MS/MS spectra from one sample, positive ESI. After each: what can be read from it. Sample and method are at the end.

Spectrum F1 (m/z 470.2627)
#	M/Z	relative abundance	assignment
1	70.0655	403	C4H8N+
2	72.0811	508	C4H10N+
3	84.0446	567	C4H6NO+
4	86.0966	631	C5H12N+
5	98.0600	342	C5H8NO+
6	101.0711	999	C4H9N2O+
7	157.1086	374	C6H13N4O+
8	183.1130	645	C9H15N2O2+
9	211.1075	375	C10H15N2O3+
10	242.1506	360	C11H20N3O3+
11	243.1334	376	C11H19N2O4+
12	255.1017	409	C16H15O3+
13	297.1108	371	C18H17O4+ loss of C3H19N5O3
14	339.1663	456	C15H23N4O5+ loss of C6H13NO2
Annotation: Best ion formula, uncertain: C21H36N5O7+. It comes off at 2.5 min.

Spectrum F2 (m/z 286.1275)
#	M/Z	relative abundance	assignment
1	70.0655	400	C4H8N+
2	72.0811	156	C4H10N+
3	84.0446	129	C4H6NO+
4	84.0809	353	C5H10N+
5	86.0966	172	C5H12N+
6	116.0707	172	C5H10NO2+ loss of C6H11NaO4
7	129.1022	255
8	142.0864	177	C7H12NO2+ loss of C4H9NaO4
9	147.0441	268	C9H7O2+ loss of C2H14NNaO4
10	153.0408	999
11	167.0340	351	C8H7O4+ loss of C3H14NNaO2
12	196.0949	142	C8H15NNaO3+ loss of C3H6O3
13	269.1499	123
14	286.1281	375	precursor
Annotation: Best ion formula, uncertain: C11H21NNaO6+. This ion alone may not settle the call. It comes off at 0.5 min.

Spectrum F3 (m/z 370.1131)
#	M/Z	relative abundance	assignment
1	70.0655	886	C4H8N+
2	72.0812	280	C4H10N+
3	84.0809	999	C5H10N+
4	86.0966	558	C5H12N+
5	110.0715	440
6	116.0704	467	C5H10NO2+
7	129.1027	536
8	130.0500	279	C5H8NO3+
9	130.0863	349	C6H12NO2+
10	147.0766	370
11	162.0555	722	C9H8NO2+
12	187.1089	353
13	190.0493	356	C10H8NO3+ loss of C6H12O6
14	208.0604	330	C10H10NO4+ loss of C6H10O5
Annotation: Ion C16H20NO9+, likely [M+H]+ of C16H19NO9; structure open. This scan alone may not settle the call. It comes off at 1.4 min.
Possible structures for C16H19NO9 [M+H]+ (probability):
- 7-hydroxy-2-oxindole-3-acetic acid beta-glucoside, O=C(O)CC1C(=O)Nc2c(OC3OC(CO)C(O)C(O)C3O)cccc21, p=0.13
- not listed, p=0.87

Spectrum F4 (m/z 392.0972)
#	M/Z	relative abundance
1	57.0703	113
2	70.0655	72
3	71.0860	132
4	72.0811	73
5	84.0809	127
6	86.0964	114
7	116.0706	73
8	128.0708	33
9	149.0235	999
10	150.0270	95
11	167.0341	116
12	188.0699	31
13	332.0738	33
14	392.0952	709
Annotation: Ranked ion formulas (unconfirmed): C18H18NO9+ 0.73. If C18H18NO9+: assigned ions: 167.0341 C8H7O4+, 149.0235 C8H5O3+, 71.0860 C5H11+, 57.0703 C4H9+. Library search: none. It comes off at 1.0 min.

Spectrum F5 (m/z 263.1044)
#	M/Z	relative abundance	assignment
1	70.0655	999	C4H8N+ loss of C9H7NO4
2	72.0812	124	C4H10N+ loss of C9H5NO4
3	84.0444	71	C4H6NO+ loss of C9H9NO3
4	84.0810	242	C5H10N+ loss of C8H5NO4
5	86.0966	840
6	120.0810	49	C8H10N+ loss of C5H5NO4
7	134.0601	53	C8H8NO+ loss of C5H7NO3
8	150.0583	163
9	202.0869	212	C12H12NO2+ loss of CH3NO2
10	216.1596	114
11	239.0235	216
12	246.0755	214	C13H12NO4+ loss of NH3
13	257.0322	59
14	263.1035	460	precursor
Annotation: Ion C13H15N2O4+, likely [M+H]+ of C13H14N2O4; structure open. It comes off at 1.3 min.

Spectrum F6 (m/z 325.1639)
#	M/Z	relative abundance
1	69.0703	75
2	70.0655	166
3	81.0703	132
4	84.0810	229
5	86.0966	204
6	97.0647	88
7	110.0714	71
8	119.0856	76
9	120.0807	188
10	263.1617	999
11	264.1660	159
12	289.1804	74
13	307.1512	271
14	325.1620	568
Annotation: Low-mass fragments fit 120.0807 C8H10N+, 119.0856 C9H11+, 86.0966 C5H12N+, 84.0810 C5H10N+, 81.0703 C6H9+, 70.0655 C4H8N+, 69.0703 C5H9+. Often a marker: 120.0807 (phenylalanine immonium), 86.0966 (leucine or isoleucine immonium), 84.0810 (lysine or pipecolate immonium); isomers are possible. No formula scored well. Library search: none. It comes off at 2.5 min.

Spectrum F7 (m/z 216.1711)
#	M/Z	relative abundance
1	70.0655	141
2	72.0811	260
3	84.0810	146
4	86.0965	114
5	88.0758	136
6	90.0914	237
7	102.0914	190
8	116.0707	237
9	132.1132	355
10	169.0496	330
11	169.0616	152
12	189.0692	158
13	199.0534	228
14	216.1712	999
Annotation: Low-mass fragments fit 132.1132 C5H14N3O+, 116.0707 C5H10NO2+, 90.0914 C4H12NO+, 88.0758 C4H10NO+, 86.0965 C5H12N+, 84.0810 C5H10N+, 72.0811 C4H10N+, 70.0655 C4H8N+. Often a marker: 86.0965 (leucine or isoleucine immonium), 84.0810 (lysine or pipecolate immonium), 70.0655 (proline immonium); isomers are possible. No formula scored well. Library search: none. It comes off at 0.7 min.

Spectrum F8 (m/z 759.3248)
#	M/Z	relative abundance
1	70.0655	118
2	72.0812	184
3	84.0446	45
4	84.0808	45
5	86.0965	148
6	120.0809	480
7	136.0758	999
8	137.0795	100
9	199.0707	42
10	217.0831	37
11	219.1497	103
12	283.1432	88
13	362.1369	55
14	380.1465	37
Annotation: Low-mass fragments fit 120.0809 C8H10N+, 86.0965 C5H12N+, 72.0812 C4H10N+, 70.0655 C4H8N+. Often a marker: 120.0809 (phenylalanine immonium); isomers are possible. No formula scored well. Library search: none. It comes off at 2.4 min.

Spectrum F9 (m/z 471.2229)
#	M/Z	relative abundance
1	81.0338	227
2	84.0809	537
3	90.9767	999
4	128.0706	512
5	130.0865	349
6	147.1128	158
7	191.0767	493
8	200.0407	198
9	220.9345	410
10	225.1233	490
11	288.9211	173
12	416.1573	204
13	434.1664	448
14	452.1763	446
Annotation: Low-mass fragments fit 147.1128 C6H15N2O2+, 84.0809 C5H10N+, 81.0338 C5H5O+. Often a marker: 84.0809 (lysine or pipecolate immonium); isomers are possible. No formula scored well. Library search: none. It comes off at 0.2 min.

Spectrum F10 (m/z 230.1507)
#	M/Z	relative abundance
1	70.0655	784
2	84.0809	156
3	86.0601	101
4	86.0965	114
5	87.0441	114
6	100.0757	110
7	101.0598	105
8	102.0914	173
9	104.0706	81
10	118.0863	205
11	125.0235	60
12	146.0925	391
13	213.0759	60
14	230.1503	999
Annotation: Ranked ion formulas (unconfirmed): C10H20N3O3+ 0.53. The first would be C10H19N3O3 as [M+H]+. If C10H20N3O3+: peaks explained: 146.0925 C5H12N3O2+, 125.0235 C6H5O3+, 118.0863 C5H12NO2+, 104.0706 C4H10NO2+, 102.0914 C5H12NO+, 101.0598 C5H9O2+, 100.0757 C5H10NO+, 87.0441 C4H7O2+, 86.0965 C5H12N+, 86.0601 C4H8NO+, 84.0809 C5H10N+, 70.0655 C4H8N+. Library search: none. It comes off at 0.7 min.

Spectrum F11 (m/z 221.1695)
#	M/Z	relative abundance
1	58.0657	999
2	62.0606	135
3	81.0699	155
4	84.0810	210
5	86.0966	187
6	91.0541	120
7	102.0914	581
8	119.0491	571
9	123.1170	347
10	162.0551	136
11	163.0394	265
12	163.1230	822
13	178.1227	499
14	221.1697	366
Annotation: Low-mass fragments fit 86.0966 C5H12N+, 62.0606 C2H8NO+, 58.0657 C3H8N+. Often a marker: 86.0966 (leucine or isoleucine immonium); isomers are possible. No formula scored well. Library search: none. It comes off at 1.6 min.

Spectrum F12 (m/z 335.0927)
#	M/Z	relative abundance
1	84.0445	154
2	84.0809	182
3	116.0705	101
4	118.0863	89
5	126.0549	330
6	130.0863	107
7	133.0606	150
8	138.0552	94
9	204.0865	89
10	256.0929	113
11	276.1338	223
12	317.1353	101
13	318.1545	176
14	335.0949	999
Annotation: Low-mass fragments fit 118.0863 C5H12NO2+, 116.0705 C5H10NO2+, 84.0809 C5H10N+, 84.0445 C4H6NO+. Often a marker: 84.0809 (lysine or pipecolate immonium), 84.0445 (glutamate or glutamine fragment); isomers are possible. No formula scored well. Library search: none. It comes off at 0.3 min.

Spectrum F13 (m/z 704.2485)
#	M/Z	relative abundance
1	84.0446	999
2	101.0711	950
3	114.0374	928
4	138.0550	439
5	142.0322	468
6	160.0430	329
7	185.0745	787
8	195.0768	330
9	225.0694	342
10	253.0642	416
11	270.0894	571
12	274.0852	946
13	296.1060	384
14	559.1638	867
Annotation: Low-mass fragments fit 101.0711 C4H9N2O+, 84.0446 C4H6NO+. Often a marker: 84.0446 (glutamate or glutamine fragment); isomers are possible. No formula scored well. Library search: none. It comes off at 0.5 min.

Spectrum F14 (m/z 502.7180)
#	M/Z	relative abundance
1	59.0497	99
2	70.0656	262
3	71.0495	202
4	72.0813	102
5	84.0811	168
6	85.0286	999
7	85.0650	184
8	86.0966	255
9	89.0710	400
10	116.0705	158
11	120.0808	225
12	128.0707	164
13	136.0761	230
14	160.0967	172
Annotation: Low-mass fragments fit 136.0761 C8H10NO+, 120.0808 C8H10N+, 116.0705 C5H10NO2+, 89.0710 C3H9N2O+, 86.0966 C5H12N+, 85.0286 C4H5O2+, 84.0811 C5H10N+, 72.0813 C4H10N+, 71.0495 C4H7O+, 70.0656 C4H8N+, 59.0497 C3H7O+. Often a marker: 136.0761 (tyrosine immonium), 120.0808 (phenylalanine immonium), 86.0966 (leucine or isoleucine immonium); isomers are possible. No formula scored well. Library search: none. It comes off at 0.7 min.

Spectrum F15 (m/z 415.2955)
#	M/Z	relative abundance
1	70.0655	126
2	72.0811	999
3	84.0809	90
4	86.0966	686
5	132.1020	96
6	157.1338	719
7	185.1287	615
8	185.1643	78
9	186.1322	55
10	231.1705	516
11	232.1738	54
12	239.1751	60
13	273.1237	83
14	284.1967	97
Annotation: Ranked ion formulas (unconfirmed): C25H39N2O3+ 0.58. The first would be C25H38N2O3 as [M+H]+. If C25H39N2O3+: fragments: 273.1237 C15H17N2O3+, 239.1751 C13H23N2O2+, 231.1705 C11H23N2O3+, 185.1643 C10H21N2O+, 185.1287 C9H17N2O2+, 157.1338 C8H17N2O+, 132.1020 C6H14NO2+, 86.0966 C5H12N+, 84.0809 C5H10N+, 72.0811 C4H10N+, 70.0655 C4H8N+. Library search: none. It comes off at 2.6 min.

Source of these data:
Organism: Mus musculus
Instrument: Q Exactive
Preparation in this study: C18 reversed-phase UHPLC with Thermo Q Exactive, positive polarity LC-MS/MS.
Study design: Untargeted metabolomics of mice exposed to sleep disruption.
Strain: C57BL/6N
Treatment: sleep disruption (group not specified)
Method: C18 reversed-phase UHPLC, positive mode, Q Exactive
Study: ONR MouseStudy
